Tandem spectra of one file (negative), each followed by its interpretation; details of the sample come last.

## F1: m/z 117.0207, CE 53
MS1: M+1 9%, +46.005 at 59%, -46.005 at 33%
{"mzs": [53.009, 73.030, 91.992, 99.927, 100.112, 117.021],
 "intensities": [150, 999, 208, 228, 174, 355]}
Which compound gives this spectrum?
The ion is C5HN4-. This ion alone may not settle the call. Eluted at 736 s.

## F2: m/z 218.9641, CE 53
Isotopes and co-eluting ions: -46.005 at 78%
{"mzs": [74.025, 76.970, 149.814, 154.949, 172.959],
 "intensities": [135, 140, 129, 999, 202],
 "annotation": ["", "CHO2S-", "", "C2H3O4S2-", "C2H5O5S2-"]}
Annotation?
Tentative composition C3H7O7S2-. Confidence 0.79. Eluted at 730 s.

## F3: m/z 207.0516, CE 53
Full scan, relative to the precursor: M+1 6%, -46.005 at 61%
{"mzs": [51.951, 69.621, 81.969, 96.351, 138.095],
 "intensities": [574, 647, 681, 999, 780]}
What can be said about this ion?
The ion is C7H11O7-. This scan alone may not settle the call. Some main peaks are unassigned, so the spectrum may be mixed. Eluted at 733 s.

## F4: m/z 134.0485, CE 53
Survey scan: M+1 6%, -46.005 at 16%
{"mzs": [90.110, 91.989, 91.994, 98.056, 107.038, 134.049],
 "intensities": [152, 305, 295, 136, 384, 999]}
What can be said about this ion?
Tentative composition C3H9N3OP-. May be an in-source fragment. Eluted at 736 s.

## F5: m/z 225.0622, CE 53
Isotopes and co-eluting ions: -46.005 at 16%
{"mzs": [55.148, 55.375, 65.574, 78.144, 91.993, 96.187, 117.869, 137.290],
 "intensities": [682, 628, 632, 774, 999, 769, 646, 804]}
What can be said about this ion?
Tentative composition C7H13O8-. This ion alone may not settle the call. Some main peaks are unassigned, so the spectrum may be mixed. Eluted at 749 s.

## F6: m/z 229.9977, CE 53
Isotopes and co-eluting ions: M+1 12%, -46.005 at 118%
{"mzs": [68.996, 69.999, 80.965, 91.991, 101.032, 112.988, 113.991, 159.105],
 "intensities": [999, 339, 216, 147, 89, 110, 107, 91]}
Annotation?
Tentative composition C4H3F6O4-. The selected precursor is its M+1 isotope peak. Confidence 0.78. Eluted at 739 s.

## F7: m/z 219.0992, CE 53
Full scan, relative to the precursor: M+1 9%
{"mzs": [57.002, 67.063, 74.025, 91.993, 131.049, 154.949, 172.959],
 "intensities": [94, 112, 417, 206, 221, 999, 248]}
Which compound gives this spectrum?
Tentative composition C8H15N2O5-. This scan alone may not settle the call. Some main peaks are unassigned, so the spectrum may be mixed. Eluted at 733 s.

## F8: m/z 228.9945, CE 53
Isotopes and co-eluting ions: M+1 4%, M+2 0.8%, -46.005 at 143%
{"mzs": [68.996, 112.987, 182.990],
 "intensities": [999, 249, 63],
 "annotation": ["CF3-", "", "C3HF6O2-"]}
Which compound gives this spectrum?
Tentative composition C4H3F6O4-. Confidence 0.84. Eluted at 742 s.

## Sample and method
MS platform: Thermo Q Exactive Orbitrap
Run details: run type: pooled QC; sample source: Quality Control; chromatography: HILIC; Merck SeQuant ZIC-HILIC (150 x 2.1 mm, 5 µm); material: Duodenum; treatment group: Quality Control
Title: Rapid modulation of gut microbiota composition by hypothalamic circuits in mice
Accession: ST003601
